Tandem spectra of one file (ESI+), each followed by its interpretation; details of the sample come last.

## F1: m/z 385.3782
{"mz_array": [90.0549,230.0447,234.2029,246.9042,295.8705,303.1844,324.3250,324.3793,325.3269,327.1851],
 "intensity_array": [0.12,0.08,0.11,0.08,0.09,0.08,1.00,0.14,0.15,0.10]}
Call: [M+H]+ of C23H48N2O2; a weak lead is N,N-dimethyl-3-(octadecanoylamino)propan-1-amine oxide, CCCCCCCCCCCCCCCCCC(=O)NCCC[N+](C)(C)[O-] or something close to it. Class: Fatty Acyls. This scan alone may not settle the call. (p = 0.53). It comes off at 7.7 min.
Fragment ions: 90.0549 C3H8NO2+; 324.3250 C21H42NO+ loss of C2H7NO
Chance of each structure for C23H48N2O2 [M+H]+: N,N-dimethyl-3-(octadecanoylamino)propan-1-amine oxide, CCCCCCCCCCCCCCCCCC(=O)NCCC[N+](C)(C)[O-]: 0.53; CC(C)CCCCCCCCCCCCCCC(=O)NCCC[N+](C)(C)[O-]: 0.05; none of these: 0.42

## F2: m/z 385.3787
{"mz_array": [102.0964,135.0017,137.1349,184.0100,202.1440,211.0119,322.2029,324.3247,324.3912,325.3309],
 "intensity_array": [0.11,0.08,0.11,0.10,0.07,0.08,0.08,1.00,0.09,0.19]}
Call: [M+H]+ of C23H48N2O2; a weak lead is N,N-dimethyl-3-(octadecanoylamino)propan-1-amine oxide, CCCCCCCCCCCCCCCCCC(=O)NCCC[N+](C)(C)[O-] or something close to it. This scan alone may not settle the call. (p = 0.54). It comes off at 7.8 min.
Fragment ions: 324.3247 C21H42NO+ loss of C2H7NO
Chance of each structure for C23H48N2O2 [M+H]+: N,N-dimethyl-3-(octadecanoylamino)propan-1-amine oxide, CCCCCCCCCCCCCCCCCC(=O)NCCC[N+](C)(C)[O-]: 0.54; CC(C)CCCCCCCCCCCCCCC(=O)NCCC[N+](C)(C)[O-]: 0.05; none of these: 0.41

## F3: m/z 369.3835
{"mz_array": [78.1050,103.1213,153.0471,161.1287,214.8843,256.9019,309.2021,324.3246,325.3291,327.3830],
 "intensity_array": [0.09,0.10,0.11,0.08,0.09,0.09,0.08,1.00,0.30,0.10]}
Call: C23H49N2O+; most likely C23H48N2O as [M+H]+. No structure assigned. (p = 0.79). It comes off at 7.9 min.
Fragment ions: 324.3246 C21H42NO+ loss of C2H7N
Chance of each structure for C23H48N2O [M+H]+: Stearamidopropyl dimethylamine, CCCCCCCCCCCCCCCCCC(=O)NCCCN(C)C: 0.38; N-[3-(dimethylamino)propyl]-16-methylheptadecanamide, CC(C)CCCCCCCCCCCCCCC(=O)NCCCN(C)C: 0.13; N-[1-(dimethylamino)propan-2-yl]octadecanamide, CCCCCCCCCCCCCCCCCC(=O)NC(C)CN(C)C: 0.04; none of these: 0.45

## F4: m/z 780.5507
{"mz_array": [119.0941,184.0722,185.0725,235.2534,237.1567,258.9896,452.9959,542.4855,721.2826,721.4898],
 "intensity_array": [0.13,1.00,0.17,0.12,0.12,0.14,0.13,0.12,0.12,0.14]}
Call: Ion formula probably C42H80NNaO8P+. Class: Glycerophospholipids. This scan alone may not settle the call. (p = 0.88). It comes off at 9.1 min.
Fragment ions: 184.0722 C9H12O4+•

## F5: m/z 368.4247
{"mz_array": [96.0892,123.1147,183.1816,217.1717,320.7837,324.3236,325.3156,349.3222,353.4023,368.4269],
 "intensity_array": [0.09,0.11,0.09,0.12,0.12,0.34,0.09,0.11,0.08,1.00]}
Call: Ion formula probably C25H54N+. This scan alone may not settle the call. It comes off at 9.8 min.

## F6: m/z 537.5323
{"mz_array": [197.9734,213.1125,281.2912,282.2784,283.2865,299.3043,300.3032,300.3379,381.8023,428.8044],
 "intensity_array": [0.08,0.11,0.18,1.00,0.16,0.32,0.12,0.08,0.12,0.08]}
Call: C34H69N2O2+; most likely C34H68N2O2 as [M+H]+. No structure assigned. This scan alone may not settle the call. (p = 0.73). It comes off at 10.6 min.
Fragment ions: 282.2784 C18H36NO+; 299.3043 C18H39N2O+
Chance of each structure for C34H68N2O2 [M+H]+: N-[2-(hexadecanoylamino)ethyl]hexadecanamide, CCCCCCCCCCCCCCCC(=O)NCCNC(=O)CCCCCCCCCCCCCCC: 0.26; 2-hexyl-N-[2-(2-hexyldecanoylamino)ethyl]decanamide, CCCCCCCCC(CCCCCC)C(=O)NCCNC(=O)C(CCCCCC)CCCCCCCC: 0.04; none of these: 0.70

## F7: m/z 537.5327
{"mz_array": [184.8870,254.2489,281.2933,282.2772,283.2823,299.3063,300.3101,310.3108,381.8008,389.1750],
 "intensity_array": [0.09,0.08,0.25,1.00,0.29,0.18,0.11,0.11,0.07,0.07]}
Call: Ion formula probably C34H69N2O2+. This scan alone may not settle the call. It comes off at 10.7 min.

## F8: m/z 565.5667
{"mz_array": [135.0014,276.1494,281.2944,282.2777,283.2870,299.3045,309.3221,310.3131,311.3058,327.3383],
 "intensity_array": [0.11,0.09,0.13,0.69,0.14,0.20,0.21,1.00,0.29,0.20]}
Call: C36H73N2O2+; most likely C36H72N2O2 as [M+H]+. No structure assigned. It comes off at 10.7 min.

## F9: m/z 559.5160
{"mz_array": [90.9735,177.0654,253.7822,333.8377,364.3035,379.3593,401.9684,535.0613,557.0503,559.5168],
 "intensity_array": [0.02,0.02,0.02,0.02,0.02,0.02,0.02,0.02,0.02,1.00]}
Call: Ion formula probably C34H68N2NaO2+. Another ion of the same compound would help confirm this. It comes off at 10.7 min.

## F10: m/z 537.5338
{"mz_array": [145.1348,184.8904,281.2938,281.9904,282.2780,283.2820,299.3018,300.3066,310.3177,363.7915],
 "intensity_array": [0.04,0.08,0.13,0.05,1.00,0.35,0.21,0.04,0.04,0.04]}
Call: C34H69N2O2+; most likely C34H68N2O2 as [M+H]+. No structure assigned. This scan alone may not settle the call. (p = 0.71). It comes off at 10.7 min.
Fragment ions: 281.2938 C18H37N2+; 282.2780 C18H36NO+
Chance of each structure for C34H68N2O2 [M+H]+: N-[2-(hexadecanoylamino)ethyl]hexadecanamide, CCCCCCCCCCCCCCCC(=O)NCCNC(=O)CCCCCCCCCCCCCCC: 0.15; 2-hexyl-N-[2-(2-hexyldecanoylamino)ethyl]decanamide, CCCCCCCCC(CCCCCC)C(=O)NCCNC(=O)C(CCCCCC)CCCCCCCC: 0.03; none of these: 0.82

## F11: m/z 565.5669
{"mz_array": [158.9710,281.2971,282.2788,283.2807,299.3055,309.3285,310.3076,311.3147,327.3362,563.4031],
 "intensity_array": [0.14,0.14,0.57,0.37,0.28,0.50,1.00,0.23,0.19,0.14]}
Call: Ion formula probably C36H73N2O2+. It comes off at 10.9 min.

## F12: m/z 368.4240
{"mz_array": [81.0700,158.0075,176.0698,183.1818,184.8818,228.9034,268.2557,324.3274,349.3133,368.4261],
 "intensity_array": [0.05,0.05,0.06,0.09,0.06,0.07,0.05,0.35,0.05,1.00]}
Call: Ion formula probably C25H54N+. This scan alone may not settle the call. It comes off at 11.3 min.

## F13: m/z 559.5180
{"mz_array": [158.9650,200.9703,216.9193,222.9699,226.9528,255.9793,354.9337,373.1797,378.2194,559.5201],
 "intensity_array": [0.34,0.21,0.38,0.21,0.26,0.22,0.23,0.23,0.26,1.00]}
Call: Likely inorganic or metal-containing ion. (p = 0.65). It comes off at 11.9 min.

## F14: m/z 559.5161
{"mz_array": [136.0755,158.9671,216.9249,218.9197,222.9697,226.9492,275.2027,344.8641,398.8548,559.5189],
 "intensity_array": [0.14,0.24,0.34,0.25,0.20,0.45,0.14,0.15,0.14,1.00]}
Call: Likely inorganic or metal-containing ion. (p = 0.65). It comes off at 13.1 min.

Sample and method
Acquired on: maXis
Study design: Untargeted metabolomics of duodenum tissue from germ-free and specific-pathogen-free mice to see how the gut microbiota shapes the small-intestine metabolome, including bile acids. Several animals per group, with QC mixes and blanks.
Method: C18 reverse phase, ESI positive, maXis impact HD
Run type: pooled QC
Project: GF vs. SPF Mouse Duodenum
